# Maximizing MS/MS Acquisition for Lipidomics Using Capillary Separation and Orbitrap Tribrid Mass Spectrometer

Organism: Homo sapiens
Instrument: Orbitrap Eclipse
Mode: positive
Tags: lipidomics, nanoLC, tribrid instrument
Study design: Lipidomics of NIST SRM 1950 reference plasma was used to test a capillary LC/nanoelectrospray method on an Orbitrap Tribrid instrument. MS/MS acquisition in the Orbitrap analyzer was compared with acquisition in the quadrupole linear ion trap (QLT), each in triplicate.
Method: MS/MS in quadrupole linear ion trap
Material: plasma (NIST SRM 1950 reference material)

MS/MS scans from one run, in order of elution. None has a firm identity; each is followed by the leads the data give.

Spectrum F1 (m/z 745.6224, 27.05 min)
86.046,42
184.098,999 C12H12N2+•
185.019,277
186.103,66
287.255,22
604.519,15
605.439,20
606.569,148
623.576,47
649.511,62
Annotation: Ion formula probably C42H86N2O6P+. This scan alone may not settle the call.

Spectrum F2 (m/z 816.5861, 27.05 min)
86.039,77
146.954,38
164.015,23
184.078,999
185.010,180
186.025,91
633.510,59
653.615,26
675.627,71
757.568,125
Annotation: Ion formula probably C46H84NNaO7P+. This scan alone may not settle the call.

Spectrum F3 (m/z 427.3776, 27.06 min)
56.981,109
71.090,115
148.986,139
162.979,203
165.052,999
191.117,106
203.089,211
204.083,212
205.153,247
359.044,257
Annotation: Ion formula probably C26H51O4+. This scan alone may not settle the call. Some main peaks are unassigned, so the spectrum may be mixed.

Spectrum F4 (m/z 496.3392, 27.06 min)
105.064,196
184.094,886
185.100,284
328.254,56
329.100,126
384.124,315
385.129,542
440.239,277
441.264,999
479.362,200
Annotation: Ion formula probably C24H51NO7P+. This scan alone may not settle the call. Some main peaks are unassigned, so the spectrum may be mixed.

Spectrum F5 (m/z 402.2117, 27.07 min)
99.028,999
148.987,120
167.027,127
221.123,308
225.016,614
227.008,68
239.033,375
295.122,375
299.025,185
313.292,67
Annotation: Reads as siloxane background ion. This scan alone may not settle the call.

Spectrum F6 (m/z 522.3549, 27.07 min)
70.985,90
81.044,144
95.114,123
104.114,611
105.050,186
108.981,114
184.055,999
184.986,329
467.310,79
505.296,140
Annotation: Ion formula C26H53NO7P+; adduct and structure open. This scan alone may not settle the call. Some main peaks are unassigned, so the spectrum may be mixed.

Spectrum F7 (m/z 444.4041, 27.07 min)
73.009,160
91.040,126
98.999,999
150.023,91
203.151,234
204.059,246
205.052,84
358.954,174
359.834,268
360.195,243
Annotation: Ion formula C26H54NO4+; adduct and structure open. This scan alone may not settle the call. Some main peaks are unassigned, so the spectrum may be mixed.

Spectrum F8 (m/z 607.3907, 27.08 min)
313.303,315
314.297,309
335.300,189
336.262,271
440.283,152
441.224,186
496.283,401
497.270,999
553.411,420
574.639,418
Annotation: Ion formula probably C38H56O4P+. This scan alone may not settle the call. Some main peaks are unassigned, so the spectrum may be mixed.

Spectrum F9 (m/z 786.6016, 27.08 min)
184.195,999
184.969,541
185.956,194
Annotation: Ion formula probably C44H85NO8P+. Some main peaks are unassigned, so the spectrum may be mixed.

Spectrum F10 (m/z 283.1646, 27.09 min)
54.940,103
56.979,27
69.084,14
83.087,16
85.090,12
88.060,373
97.123,16
142.037,999 C5H6N2O3+•
Annotation: Ion formula probably C14H23N2O4+. This scan alone may not settle the call.
Chance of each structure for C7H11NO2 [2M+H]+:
1-morpholin-4-ylprop-2-en-1-one, C=CC(=O)N1CCOCC1: 0.24
none of these: 0.76

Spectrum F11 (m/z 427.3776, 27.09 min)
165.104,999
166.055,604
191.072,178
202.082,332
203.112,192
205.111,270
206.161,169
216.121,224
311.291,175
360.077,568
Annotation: Ion formula probably C26H51O4+. This scan alone may not settle the call. Some main peaks are unassigned, so the spectrum may be mixed.

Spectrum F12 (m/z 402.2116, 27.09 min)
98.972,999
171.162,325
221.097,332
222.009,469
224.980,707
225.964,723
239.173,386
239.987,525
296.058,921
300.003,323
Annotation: Reads as siloxane background ion. This scan alone may not settle the call.

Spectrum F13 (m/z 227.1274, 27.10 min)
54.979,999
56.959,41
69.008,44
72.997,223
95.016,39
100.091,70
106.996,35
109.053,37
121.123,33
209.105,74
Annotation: Ion formula C12H19O4+; adduct and structure open. This scan alone may not settle the call. Some main peaks are unassigned, so the spectrum may be mixed.

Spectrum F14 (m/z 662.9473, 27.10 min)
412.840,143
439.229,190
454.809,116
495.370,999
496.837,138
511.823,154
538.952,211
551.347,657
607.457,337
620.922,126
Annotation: Reads as inorganic or metal-containing ion.

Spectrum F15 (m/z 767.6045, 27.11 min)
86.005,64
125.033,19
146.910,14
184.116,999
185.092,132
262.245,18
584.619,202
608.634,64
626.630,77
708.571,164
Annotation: Ion formula C42H85N2NaO6P+; adduct and structure open. Another ion of the same compound would help confirm this. Some main peaks are unassigned, so the spectrum may be mixed.

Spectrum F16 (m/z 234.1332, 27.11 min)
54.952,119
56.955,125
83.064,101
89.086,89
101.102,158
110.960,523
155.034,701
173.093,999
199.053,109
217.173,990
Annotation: Ion formula probably C10H20NO5+. This scan alone may not settle the call. Some main peaks are unassigned, so the spectrum may be mixed.

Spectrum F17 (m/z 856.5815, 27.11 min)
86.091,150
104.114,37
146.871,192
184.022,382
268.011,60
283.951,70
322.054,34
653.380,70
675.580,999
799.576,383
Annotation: Ion formula probably C48H84NNaO8P+. Another ion of the same compound would help confirm this.

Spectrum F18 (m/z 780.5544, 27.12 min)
71.012,12
125.047,20
146.945,195
184.048,999
465.228,23
575.611,149
597.559,426 C41H73O2+
721.557,236
Annotation: Ion formula probably C44H79NO8P+.

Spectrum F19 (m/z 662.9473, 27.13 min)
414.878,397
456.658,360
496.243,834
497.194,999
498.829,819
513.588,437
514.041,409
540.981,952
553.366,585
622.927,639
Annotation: Reads as inorganic or metal-containing ion. This scan alone may not settle the call.

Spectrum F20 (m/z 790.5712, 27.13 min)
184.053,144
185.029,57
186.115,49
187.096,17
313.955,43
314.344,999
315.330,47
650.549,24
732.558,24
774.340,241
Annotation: Ion formula C44H82NNaO7P+; adduct and structure open. Another ion of the same compound would help confirm this.

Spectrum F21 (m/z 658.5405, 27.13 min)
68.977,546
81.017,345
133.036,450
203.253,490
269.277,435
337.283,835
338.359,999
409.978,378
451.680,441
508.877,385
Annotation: Ion formula probably C41H72NO5+. Some main peaks are unassigned, so the spectrum may be mixed.

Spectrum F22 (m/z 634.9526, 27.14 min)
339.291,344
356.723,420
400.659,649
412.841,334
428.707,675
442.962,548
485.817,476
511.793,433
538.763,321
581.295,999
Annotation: Reads as inorganic or metal-containing ion.

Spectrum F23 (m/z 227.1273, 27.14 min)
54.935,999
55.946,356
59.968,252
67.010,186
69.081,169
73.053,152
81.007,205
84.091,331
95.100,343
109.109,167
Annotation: Ion formula probably C12H19O4+. This scan alone may not settle the call. Some main peaks are unassigned, so the spectrum may be mixed.

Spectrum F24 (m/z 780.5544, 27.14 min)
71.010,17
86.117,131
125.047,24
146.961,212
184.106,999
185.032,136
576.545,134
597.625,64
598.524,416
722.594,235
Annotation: Ion formula probably C44H79NO8P+. Some main peaks are unassigned, so the spectrum may be mixed.

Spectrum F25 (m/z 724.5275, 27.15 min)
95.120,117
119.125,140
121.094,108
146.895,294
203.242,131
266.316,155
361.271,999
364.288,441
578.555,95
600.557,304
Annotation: Ion formula probably C41H75NO7P+.

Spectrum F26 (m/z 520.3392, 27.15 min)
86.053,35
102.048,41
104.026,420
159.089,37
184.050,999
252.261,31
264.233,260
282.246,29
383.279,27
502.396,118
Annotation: Ion formula probably C26H51NO7P+. This scan alone may not settle the call.

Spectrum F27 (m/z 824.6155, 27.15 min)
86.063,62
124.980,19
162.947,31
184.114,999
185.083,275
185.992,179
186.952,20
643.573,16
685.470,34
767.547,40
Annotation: Ion formula C47H87NO8P+; adduct and structure open. This scan alone may not settle the call. Some main peaks are unassigned, so the spectrum may be mixed.

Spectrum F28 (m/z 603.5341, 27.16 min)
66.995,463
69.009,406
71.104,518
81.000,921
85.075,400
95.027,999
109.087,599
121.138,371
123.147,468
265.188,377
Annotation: Ion formula C39H71O4+; adduct and structure open. This scan alone may not settle the call. Some main peaks are unassigned, so the spectrum may be mixed.

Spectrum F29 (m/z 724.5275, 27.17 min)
81.025,52
95.043,59
146.959,151
184.062,98
361.236,208 C22H33O4+
362.302,250
364.274,134
365.169,73
542.506,999
666.414,733
Annotation: Ion formula probably C41H75NO7P+. Likely class: Glycerophospholipids. This scan alone may not settle the call.

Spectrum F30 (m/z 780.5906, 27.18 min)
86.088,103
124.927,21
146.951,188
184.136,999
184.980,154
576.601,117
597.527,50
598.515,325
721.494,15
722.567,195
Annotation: Likely the lipid PE 40:3 (C45H84NO8P, [M+H-H2O]+).
